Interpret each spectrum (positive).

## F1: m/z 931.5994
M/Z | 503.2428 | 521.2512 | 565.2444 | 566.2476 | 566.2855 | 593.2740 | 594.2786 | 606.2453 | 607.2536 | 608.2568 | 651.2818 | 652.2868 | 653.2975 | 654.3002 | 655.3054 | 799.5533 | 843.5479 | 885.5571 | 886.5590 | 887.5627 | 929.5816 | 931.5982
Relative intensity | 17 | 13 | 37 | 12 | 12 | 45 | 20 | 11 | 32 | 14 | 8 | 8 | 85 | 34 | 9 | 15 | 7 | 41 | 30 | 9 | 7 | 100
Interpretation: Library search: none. No formula scored well. Mass differences fit C2H6O to 885.5571, C5H8O4 to 799.5533. It comes off at 6.3 min.

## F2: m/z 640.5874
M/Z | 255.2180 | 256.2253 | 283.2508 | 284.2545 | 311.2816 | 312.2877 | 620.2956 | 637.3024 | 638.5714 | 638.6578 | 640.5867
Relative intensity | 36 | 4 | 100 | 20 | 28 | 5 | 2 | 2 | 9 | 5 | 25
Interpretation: Ion formula probably C39H78NO5+. Estimated probability 0.69. It comes off at 6.5 min.

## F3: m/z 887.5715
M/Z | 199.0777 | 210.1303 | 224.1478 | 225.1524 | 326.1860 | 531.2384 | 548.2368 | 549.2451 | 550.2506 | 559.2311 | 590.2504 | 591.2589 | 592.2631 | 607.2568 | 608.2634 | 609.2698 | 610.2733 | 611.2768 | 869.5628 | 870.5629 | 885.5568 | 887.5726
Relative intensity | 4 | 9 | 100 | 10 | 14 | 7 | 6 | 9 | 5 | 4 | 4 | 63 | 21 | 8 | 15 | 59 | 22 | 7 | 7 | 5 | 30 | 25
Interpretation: Ion formula probably C55H75N4O6+. Estimated probability 0.51. It comes off at 6.8 min.
Annotated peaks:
- 326.1860: C19H24N3O2+
- 531.2384: C33H31N4O3+
- 591.2589: C35H35N4O5+
- 607.2568: C35H35N4O6+
- 608.2634: C35H36N4O6+•
- 609.2698: C35H37N4O6+
- 887.5726: C55H75N4O6+ precursor

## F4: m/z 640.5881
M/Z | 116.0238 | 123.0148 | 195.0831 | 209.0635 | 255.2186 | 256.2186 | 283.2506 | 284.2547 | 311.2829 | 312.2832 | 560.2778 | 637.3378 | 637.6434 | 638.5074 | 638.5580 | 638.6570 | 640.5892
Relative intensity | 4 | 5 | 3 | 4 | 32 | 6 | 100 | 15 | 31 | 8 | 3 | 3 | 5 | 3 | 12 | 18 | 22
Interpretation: Ion formula probably C39H78NO5+. Estimated probability 0.69. It comes off at 7.9 min.

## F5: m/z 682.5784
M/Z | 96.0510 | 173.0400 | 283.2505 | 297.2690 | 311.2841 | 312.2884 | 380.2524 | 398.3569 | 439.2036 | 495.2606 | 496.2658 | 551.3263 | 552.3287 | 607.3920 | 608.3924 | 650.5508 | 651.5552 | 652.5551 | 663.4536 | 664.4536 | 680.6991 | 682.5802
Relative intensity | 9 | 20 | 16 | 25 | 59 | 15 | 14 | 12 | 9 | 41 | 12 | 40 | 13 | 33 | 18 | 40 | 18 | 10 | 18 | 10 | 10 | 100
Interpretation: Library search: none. No formula scored well. Mass differences fit CH4O to 650.5508. It comes off at 8.1 min.

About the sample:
MS platform: impact HD
This injection: run type: blank
Title: Moorena bouillonii extracts
Tags: Cyanobacterium, Moorena bouillonii
